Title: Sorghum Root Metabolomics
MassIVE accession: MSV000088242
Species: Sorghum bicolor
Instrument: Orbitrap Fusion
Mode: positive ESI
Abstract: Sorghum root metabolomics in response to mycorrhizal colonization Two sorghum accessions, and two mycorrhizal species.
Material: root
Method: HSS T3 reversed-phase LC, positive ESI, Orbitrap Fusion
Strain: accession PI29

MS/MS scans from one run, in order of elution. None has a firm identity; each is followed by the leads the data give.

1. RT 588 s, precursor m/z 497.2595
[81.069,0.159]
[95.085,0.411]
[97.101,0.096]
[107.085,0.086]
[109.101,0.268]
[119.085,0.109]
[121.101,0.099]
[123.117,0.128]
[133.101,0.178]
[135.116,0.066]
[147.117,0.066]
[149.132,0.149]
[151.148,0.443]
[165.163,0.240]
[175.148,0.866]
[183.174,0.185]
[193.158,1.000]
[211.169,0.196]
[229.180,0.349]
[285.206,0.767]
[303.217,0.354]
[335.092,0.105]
Likely formula C22H40O12 ([M+H]+, ion C22H41O12+). Likely class: Fatty Acyls. Estimated probability 0.86.
Peak formulas, by exact mass: m/z 81.069 C6H9+; m/z 95.085 C7H11+; m/z 97.101 C7H13+; m/z 107.085 C8H11+; m/z 109.101 C8H13+; m/z 119.085 C9H11+; m/z 121.101 C9H13+; m/z 123.117 C9H15+; m/z 133.101 C10H13+; m/z 135.116 C10H15+; m/z 147.117 C11H15+; m/z 149.132 C11H17+; m/z 151.148 C11H19+; m/z 165.163 C12H21+; m/z 175.148 C13H19+; m/z 183.174 C12H23O+; m/z 193.158 C13H21O+; m/z 211.169 C13H23O2+; m/z 229.180 C13H25O3+; m/z 285.206 C16H29O4+

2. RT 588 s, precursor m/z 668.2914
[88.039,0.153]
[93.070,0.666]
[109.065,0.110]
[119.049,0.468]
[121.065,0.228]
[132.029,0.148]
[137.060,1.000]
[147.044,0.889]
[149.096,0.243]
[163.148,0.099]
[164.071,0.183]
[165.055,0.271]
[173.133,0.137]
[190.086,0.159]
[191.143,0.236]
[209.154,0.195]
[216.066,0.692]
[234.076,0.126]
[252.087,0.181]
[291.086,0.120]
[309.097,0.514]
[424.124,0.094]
Likely formula C32H45NO14 ([M+H]+, ion C32H46NO14+). Estimated probability 0.81.
Peak formulas, by exact mass: m/z 88.039 C3H6NO2+; m/z 93.070 C7H9+; m/z 109.065 C7H9O+; m/z 119.049 C8H7O+; m/z 121.065 C8H9O+; m/z 132.029 C4H6NO4+; m/z 137.060 C8H9O2+; m/z 147.044 C9H7O2+; m/z 149.096 C10H13O+; m/z 163.148 C12H19+; m/z 164.071 C9H10NO2+; m/z 165.055 C9H9O3+; m/z 173.133 C13H17+; m/z 190.086 C11H12NO2+; m/z 191.143 C13H19O+; m/z 209.154 C13H21O2+; m/z 216.066 C12H10NO3+; m/z 234.076 C12H12NO4+

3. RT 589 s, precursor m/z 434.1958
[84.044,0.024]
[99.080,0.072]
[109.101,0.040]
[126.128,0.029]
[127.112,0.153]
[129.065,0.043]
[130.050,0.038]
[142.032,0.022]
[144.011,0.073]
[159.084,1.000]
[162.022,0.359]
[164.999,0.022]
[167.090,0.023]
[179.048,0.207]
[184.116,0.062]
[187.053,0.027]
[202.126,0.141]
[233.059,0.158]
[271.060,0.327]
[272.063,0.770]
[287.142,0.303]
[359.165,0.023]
Likely formula C18H31N3O7S ([M+H]+, ion C18H32N3O7S+). This scan alone may not settle the call. Estimated probability 0.92.
Structure candidates for C18H31N3O7S [M+H]+, most likely first: CCCCCC(=O)CCSCC(NC(=O)CCC(N)C(=O)O)C(=O)NCC(=O)O (in silico) (0.19); other (0.81)
Peak formulas, by exact mass: m/z 99.080 C6H11O+; m/z 109.101 C8H13+; m/z 127.112 C8H15O+; m/z 129.065 C5H9N2O2+; m/z 144.011 C5H6NO2S+; m/z 159.084 C8H15OS+; m/z 162.022 C5H8NO3S+; m/z 202.126 C10H20NOS+; m/z 272.063 C10H12N2O7+•; m/z 287.142 C13H23N2O3S+

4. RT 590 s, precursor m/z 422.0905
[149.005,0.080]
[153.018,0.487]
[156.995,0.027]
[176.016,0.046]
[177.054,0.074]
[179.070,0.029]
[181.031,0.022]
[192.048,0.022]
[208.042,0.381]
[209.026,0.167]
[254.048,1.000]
Ion formula probably C19H20NO8S+. Estimated probability 0.53.
Peak formulas, by exact mass: m/z 149.005 C8H5OS+; m/z 153.018 C7H5O4+; m/z 176.016 C9H6NOS+; m/z 177.054 C10H9O3+; m/z 208.042 C10H10NO2S+; m/z 209.026 C10H9O3S+; m/z 254.048 C11H12NO4S+

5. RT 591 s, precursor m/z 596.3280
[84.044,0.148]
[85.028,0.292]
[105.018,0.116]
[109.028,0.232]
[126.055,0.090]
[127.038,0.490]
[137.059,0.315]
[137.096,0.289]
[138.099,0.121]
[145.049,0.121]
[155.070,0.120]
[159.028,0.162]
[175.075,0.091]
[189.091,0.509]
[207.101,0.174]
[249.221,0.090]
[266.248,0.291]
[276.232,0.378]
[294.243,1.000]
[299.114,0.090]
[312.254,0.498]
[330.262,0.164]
Likely formula C27H49NO13 ([M+H]+, ion C27H50NO13+). Estimated probability 0.71.
Peak formulas, by exact mass: m/z 84.044 C4H6NO+; m/z 85.028 C4H5O2+; m/z 105.018 C3H5O4+; m/z 109.028 C6H5O2+; m/z 126.055 C6H8NO2+; m/z 127.038 C6H7O3+; m/z 137.059 C8H9O2+; m/z 137.096 C9H13O+; m/z 145.049 C6H9O4+; m/z 155.070 C8H11O3+; m/z 159.028 C6H7O5+; m/z 175.075 C11H11O2+; m/z 189.091 C12H13O2+; m/z 207.101 C12H15O3+; m/z 249.221 C17H29O+; m/z 266.248 C17H32NO+; m/z 276.232 C18H30NO+; m/z 294.243 C18H32NO2+; m/z 330.262 C18H36NO4+

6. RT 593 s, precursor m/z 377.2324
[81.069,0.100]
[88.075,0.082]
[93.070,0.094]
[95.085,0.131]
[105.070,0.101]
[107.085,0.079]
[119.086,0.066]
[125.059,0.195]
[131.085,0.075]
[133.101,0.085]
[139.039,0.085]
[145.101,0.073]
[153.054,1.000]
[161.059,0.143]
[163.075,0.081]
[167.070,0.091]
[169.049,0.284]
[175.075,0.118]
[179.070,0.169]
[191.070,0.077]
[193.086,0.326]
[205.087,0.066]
Likely formula C22H32O5 ([M+H]+, ion C22H33O5+). Estimated probability 0.79.
Peak formulas, by exact mass: m/z 81.069 C6H9+; m/z 93.070 C7H9+; m/z 95.085 C7H11+; m/z 105.070 C8H9+; m/z 107.085 C8H11+; m/z 119.086 C9H11+; m/z 125.059 C7H9O2+; m/z 131.085 C10H11+; m/z 133.101 C10H13+; m/z 139.039 C7H7O3+; m/z 145.101 C11H13+; m/z 153.054 C8H9O3+; m/z 161.059 C10H9O2+; m/z 163.075 C10H11O2+; m/z 167.070 C9H11O3+; m/z 169.049 C8H9O4+; m/z 175.075 C11H11O2+; m/z 179.070 C10H11O3+; m/z 191.070 C11H11O3+; m/z 193.086 C11H13O3+

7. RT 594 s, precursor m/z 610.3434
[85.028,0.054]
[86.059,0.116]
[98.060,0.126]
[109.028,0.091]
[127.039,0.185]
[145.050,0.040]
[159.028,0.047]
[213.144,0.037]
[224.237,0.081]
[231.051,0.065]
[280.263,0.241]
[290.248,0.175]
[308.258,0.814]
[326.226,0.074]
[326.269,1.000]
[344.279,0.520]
Ion formula probably C28H52NO13+. Estimated probability 0.75.
Peak formulas, by exact mass: m/z 85.028 C4H5O2+; m/z 86.059 C4H8NO+; m/z 98.060 C5H8NO+; m/z 109.028 C6H5O2+; m/z 127.039 C6H7O3+; m/z 145.050 C6H9O4+; m/z 159.028 C6H7O5+; m/z 224.237 C15H30N+; m/z 280.263 C18H34NO+; m/z 308.258 C19H34NO2+; m/z 326.269 C19H36NO3+; m/z 344.279 C19H38NO4+

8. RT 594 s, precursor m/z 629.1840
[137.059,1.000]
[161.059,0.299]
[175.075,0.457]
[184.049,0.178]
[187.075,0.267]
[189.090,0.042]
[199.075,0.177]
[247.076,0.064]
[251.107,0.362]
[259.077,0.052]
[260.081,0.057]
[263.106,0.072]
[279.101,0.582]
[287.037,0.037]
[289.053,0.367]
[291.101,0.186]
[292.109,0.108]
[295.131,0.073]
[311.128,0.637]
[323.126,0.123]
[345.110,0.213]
Likely formula C29H34O14 ([M+Na]+, ion C29H34NaO14+). Likely class: 2-arylbenzofuran flavonoids. Estimated probability 0.89.
Structure candidates for C29H34O14 [M+Na]+, most likely first: COc1cc(C2Oc3c(OC)cc(C=CCOC4OC(COC(=O)CC(=O)O)C(O)C(O)C4O)cc3C2CO)ccc1O (in silico) (0.14); other (0.86)
Peak formulas, by exact mass: m/z 137.059 C8H9O2+; m/z 161.059 C10H9O2+; m/z 175.075 C11H11O2+; m/z 184.049 C10H9NaO2+•; m/z 187.075 C12H11O2+; m/z 189.090 C12H13O2+; m/z 199.075 C13H11O2+; m/z 251.107 C17H15O2+; m/z 263.106 C18H15O2+; m/z 279.101 C18H15O3+; m/z 289.053 C9H14NaO9+; m/z 291.101 C19H15O3+; m/z 292.109 C19H16O3+•; m/z 323.126 C20H19O4+

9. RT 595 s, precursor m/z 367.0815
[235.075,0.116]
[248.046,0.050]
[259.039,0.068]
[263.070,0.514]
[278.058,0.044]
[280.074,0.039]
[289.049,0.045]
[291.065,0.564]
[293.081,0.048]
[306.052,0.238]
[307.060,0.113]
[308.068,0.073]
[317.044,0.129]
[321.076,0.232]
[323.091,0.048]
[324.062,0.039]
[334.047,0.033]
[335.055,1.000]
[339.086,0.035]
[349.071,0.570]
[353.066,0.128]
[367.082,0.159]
Likely formula C20H14O7 ([M+H]+, ion C20H15O7+).

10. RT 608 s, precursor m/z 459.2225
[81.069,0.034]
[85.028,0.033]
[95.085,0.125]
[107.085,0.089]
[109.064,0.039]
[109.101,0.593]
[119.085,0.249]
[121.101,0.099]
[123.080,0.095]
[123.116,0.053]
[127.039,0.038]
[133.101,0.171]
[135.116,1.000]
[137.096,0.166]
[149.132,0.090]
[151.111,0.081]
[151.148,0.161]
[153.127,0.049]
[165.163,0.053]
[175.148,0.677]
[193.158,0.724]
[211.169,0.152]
[M+H]+ of C22H34O10; a weak lead is CC1=CC(=O)CC(C)(C)C1CCC(C)OC1OC(COC(=O)CC(=O)O)C(O)C(O)C1O or something close to it. Likely class: Fatty Acyls. Estimated probability 0.69.
Structure candidates for C22H34O10 [M+H]+, most likely first: CC1=CC(=O)CC(C)(C)C1CCC(C)OC1OC(COC(=O)CC(=O)O)C(O)C(O)C1O (0.69); other (0.31)
Peak formulas, by exact mass: m/z 95.085 C7H11+; m/z 107.085 C8H11+; m/z 109.101 C8H13+; m/z 119.085 C9H11+; m/z 121.101 C9H13+; m/z 123.080 C8H11O+; m/z 123.116 C9H15+; m/z 133.101 C10H13+; m/z 135.116 C10H15+; m/z 137.096 C9H13O+; m/z 149.132 C11H17+; m/z 151.111 C10H15O+; m/z 151.148 C11H19+; m/z 153.127 C10H17O+; m/z 165.163 C12H21+; m/z 175.148 C13H19+; m/z 193.158 C13H21O+; m/z 211.169 C13H23O2+

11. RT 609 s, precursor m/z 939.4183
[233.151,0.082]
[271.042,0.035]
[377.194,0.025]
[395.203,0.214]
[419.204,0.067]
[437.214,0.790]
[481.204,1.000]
Ion formula probably C44H68NaO20+. Estimated probability 0.59.
Peak formulas, by exact mass: m/z 233.151 C13H22NaO2+; m/z 395.203 C19H32NaO7+; m/z 419.204 C23H31O7+; m/z 437.214 C21H34NaO8+

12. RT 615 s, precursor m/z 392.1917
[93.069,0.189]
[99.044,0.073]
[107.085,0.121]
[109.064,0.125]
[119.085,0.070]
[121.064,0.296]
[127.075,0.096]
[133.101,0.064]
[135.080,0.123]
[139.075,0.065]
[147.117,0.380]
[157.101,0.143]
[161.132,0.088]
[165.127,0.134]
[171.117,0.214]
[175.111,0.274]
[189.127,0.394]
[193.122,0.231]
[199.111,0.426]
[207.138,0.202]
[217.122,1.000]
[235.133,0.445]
[M+NH4]+ of C17H26O9; probably CC(CC=CCC(C)C(CC(=O)O)OC(=O)CC(=O)O)C(O)CC(=O)O or a near isomer. Estimated probability 0.73.
Structure candidates for C17H26O9 [M+NH4]+, most likely first: CC(CC=CCC(C)C(CC(=O)O)OC(=O)CC(=O)O)C(O)CC(=O)O (0.73); other (0.27)
Peak formulas, by exact mass: m/z 93.069 C7H9+; m/z 99.044 C5H7O2+; m/z 107.085 C8H11+; m/z 109.064 C7H9O+; m/z 119.085 C9H11+; m/z 121.064 C8H9O+; m/z 127.075 C7H11O2+; m/z 133.101 C10H13+; m/z 135.080 C9H11O+; m/z 139.075 C8H11O2+; m/z 147.117 C11H15+; m/z 157.101 C12H13+; m/z 161.132 C12H17+; m/z 165.127 C11H17O+; m/z 171.117 C13H15+; m/z 175.111 C12H15O+; m/z 189.127 C13H17O+; m/z 193.122 C12H17O2+; m/z 199.111 C14H15O+; m/z 207.138 C13H19O2+; m/z 217.122 C14H17O2+; m/z 235.133 C14H19O3+

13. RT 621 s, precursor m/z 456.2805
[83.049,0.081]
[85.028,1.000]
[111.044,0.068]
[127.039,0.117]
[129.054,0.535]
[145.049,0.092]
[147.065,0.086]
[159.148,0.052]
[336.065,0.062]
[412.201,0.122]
[M+NH4]+ of C20H38O10; a weak lead is CCCCCCCCOC1OC(COC2OC(C)C(O)C(O)C2O)C(O)C(O)C1O or something close to it. Likely class: Fatty Acyls. Estimated probability 0.51.
Structure candidates for C20H38O10 [M+NH4]+, most likely first: CCCCCCCCOC1OC(COC2OC(C)C(O)C(O)C2O)C(O)C(O)C1O (0.16); CCCCCCCCOC1OC(CO)C(O)C(O)C1OC1OC(C)C(O)C(O)C1O (0.05); CCCCCCCCOC1OC(CO)C(OC2OC(C)C(O)C(O)C2O)C(O)C1O (0.05); CCCCCCCCOC1OC(CO)C(O)C(OC2OC(C)C(O)C(O)C2O)C1O (0.04); other (0.70)
Peak formulas, by exact mass: m/z 83.049 C5H7O+; m/z 85.028 C4H5O2+; m/z 111.044 C6H7O2+; m/z 127.039 C6H7O3+; m/z 129.054 C6H9O3+; m/z 145.049 C6H9O4+; m/z 147.065 C6H11O4+

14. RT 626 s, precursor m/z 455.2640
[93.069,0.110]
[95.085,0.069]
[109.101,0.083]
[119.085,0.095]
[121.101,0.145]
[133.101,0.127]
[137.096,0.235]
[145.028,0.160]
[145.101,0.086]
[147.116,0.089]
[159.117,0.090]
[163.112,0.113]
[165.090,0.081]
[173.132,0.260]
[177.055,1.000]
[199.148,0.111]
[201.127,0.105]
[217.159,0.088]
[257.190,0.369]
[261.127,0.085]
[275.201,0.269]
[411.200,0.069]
Ion formula probably C24H39O8+. Estimated probability 0.78.
Peak formulas, by exact mass: m/z 93.069 C7H9+; m/z 95.085 C7H11+; m/z 109.101 C8H13+; m/z 119.085 C9H11+; m/z 121.101 C9H13+; m/z 133.101 C10H13+; m/z 137.096 C9H13O+; m/z 145.028 C9H5O2+; m/z 145.101 C11H13+; m/z 147.116 C11H15+; m/z 159.117 C12H15+; m/z 163.112 C11H15O+; m/z 165.090 C10H13O2+; m/z 173.132 C13H17+; m/z 177.055 C10H9O3+; m/z 199.148 C15H19+; m/z 201.127 C14H17O+; m/z 411.200 C21H31O8+

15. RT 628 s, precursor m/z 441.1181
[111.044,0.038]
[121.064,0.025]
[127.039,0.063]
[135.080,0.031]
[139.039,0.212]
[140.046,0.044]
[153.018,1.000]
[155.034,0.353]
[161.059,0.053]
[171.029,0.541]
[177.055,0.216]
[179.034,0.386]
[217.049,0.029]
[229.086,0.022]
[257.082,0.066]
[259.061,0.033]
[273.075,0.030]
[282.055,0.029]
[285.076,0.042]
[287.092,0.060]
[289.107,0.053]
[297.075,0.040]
Likely formula C23H20O9 ([M+H]+, ion C23H21O9+). Estimated probability 0.87.
Peak formulas, by exact mass: m/z 127.039 C6H7O3+; m/z 139.039 C7H7O3+; m/z 153.018 C7H5O4+; m/z 155.034 C7H7O4+; m/z 161.059 C10H9O2+; m/z 171.029 C7H7O5+; m/z 177.055 C10H9O3+; m/z 179.034 C9H7O4+; m/z 289.107 C16H17O5+

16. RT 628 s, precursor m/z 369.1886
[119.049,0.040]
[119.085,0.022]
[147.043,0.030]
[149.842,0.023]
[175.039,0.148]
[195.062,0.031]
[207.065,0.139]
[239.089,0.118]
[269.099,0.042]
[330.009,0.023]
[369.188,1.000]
Ion formula probably C17H30NaO7+. This ion alone may not settle the call. Estimated probability 0.56.
Peak formulas, by exact mass: m/z 119.049 C8H7O+; m/z 119.085 C9H11+; m/z 147.043 C9H7O2+; m/z 175.039 C10H7O3+; m/z 195.062 C8H12NaO4+; m/z 239.089 C10H16NaO5+; m/z 269.099 C11H18NaO6+; m/z 369.188 C17H30NaO7+ (precursor)

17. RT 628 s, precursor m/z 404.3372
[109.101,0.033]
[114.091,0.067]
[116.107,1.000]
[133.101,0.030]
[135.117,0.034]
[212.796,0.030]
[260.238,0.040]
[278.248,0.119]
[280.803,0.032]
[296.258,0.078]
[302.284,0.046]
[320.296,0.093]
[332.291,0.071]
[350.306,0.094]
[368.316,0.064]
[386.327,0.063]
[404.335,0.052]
Likely formula C22H45NO5 ([M+H]+, ion C22H46NO5+). Estimated probability 0.80.
Peak formulas, by exact mass: m/z 114.091 C6H12NO+; m/z 116.107 C6H14NO+; m/z 302.284 C21H36N+; m/z 404.335 C22H46NO5+ (precursor)

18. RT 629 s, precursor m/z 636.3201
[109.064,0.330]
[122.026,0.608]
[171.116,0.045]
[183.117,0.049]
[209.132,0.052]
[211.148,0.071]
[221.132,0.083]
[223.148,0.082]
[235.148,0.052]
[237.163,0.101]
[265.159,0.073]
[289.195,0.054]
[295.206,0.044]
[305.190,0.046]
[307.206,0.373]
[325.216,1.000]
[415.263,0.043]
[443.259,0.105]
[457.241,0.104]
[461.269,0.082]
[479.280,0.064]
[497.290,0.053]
Likely formula C33H49NO9S ([M+H]+, ion C33H50NO9S+). Estimated probability 0.72.
Peak formulas, by exact mass: m/z 109.064 C7H9O+; m/z 122.026 C3H8NO2S+; m/z 171.116 C13H15+; m/z 183.117 C14H15+; m/z 209.132 C16H17+; m/z 211.148 C16H19+; m/z 221.132 C17H17+; m/z 223.148 C17H19+; m/z 235.148 C18H19+; m/z 237.163 C18H21+; m/z 265.159 C19H21O+; m/z 289.195 C22H25+; m/z 307.206 C22H27O+; m/z 443.259 C27H39O3S+; m/z 457.241 C23H37O9+; m/z 479.280 C27H43O5S+

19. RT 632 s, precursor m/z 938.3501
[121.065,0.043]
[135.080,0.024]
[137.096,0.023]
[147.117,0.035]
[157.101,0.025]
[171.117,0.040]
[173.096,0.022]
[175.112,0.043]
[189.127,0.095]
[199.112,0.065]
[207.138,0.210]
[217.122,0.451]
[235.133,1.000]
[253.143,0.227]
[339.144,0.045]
Ion formula probably C40H60NO24+. This ion alone may not settle the call. Estimated probability 0.69.
Peak formulas, by exact mass: m/z 121.065 C8H9O+; m/z 175.112 C12H15O+; m/z 189.127 C13H17O+; m/z 199.112 C14H15O+; m/z 207.138 C13H19O2+; m/z 217.122 C14H17O2+; m/z 235.133 C14H19O3+; m/z 253.143 C14H21O4+; m/z 339.144 C17H23O7+

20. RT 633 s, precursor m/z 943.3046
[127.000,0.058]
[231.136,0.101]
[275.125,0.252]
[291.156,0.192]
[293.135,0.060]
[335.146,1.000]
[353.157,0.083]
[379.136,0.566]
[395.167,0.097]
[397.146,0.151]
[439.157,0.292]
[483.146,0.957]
Ion formula probably C40H56NaO24+. Estimated probability 0.70.
Peak formulas, by exact mass: m/z 127.000 C3H4NaO4+; m/z 231.136 C13H20NaO2+; m/z 275.125 C14H20NaO4+; m/z 291.156 C15H24NaO4+; m/z 293.135 C14H22NaO5+; m/z 335.146 C16H24NaO6+; m/z 379.136 C17H24NaO8+; m/z 395.167 C18H28NaO8+; m/z 397.146 C17H26NaO9+; m/z 439.157 C19H28NaO10+; m/z 483.146 C20H28NaO12+

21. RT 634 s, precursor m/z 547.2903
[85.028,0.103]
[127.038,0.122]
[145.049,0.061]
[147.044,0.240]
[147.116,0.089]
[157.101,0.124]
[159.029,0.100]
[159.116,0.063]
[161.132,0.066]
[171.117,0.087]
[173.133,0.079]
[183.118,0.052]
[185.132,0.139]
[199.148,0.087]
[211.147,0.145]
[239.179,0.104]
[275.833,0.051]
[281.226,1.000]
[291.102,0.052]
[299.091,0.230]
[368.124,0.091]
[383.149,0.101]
Ion formula probably C30H43O9+. Likely class: Steroids and steroid derivatives. Estimated probability 0.78.
Peak formulas, by exact mass: m/z 85.028 C4H5O2+; m/z 127.038 C6H7O3+; m/z 145.049 C6H9O4+; m/z 147.044 C9H7O2+; m/z 147.116 C11H15+; m/z 157.101 C12H13+; m/z 159.029 C6H7O5+; m/z 159.116 C12H15+; m/z 161.132 C12H17+; m/z 171.117 C13H15+; m/z 173.133 C13H17+; m/z 185.132 C14H17+; m/z 199.148 C15H19+; m/z 211.147 C16H19+; m/z 239.179 C18H23+; m/z 281.226 C21H29+; m/z 299.091 C17H15O5+

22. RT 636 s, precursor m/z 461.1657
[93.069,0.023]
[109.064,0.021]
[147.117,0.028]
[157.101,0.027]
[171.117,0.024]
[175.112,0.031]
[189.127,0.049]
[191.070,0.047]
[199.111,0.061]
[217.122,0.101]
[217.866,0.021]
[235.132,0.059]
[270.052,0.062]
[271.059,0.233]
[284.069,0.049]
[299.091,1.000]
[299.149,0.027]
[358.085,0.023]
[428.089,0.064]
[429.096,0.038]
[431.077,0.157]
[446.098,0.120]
Ion formula probably C20H29O12+. This ion alone may not settle the call. Estimated probability 0.72.
Peak formulas, by exact mass: m/z 189.127 C13H17O+; m/z 191.070 C11H11O3+; m/z 199.111 C14H15O+; m/z 217.122 C14H17O2+; m/z 235.132 C14H19O3+; m/z 299.091 C17H15O5+
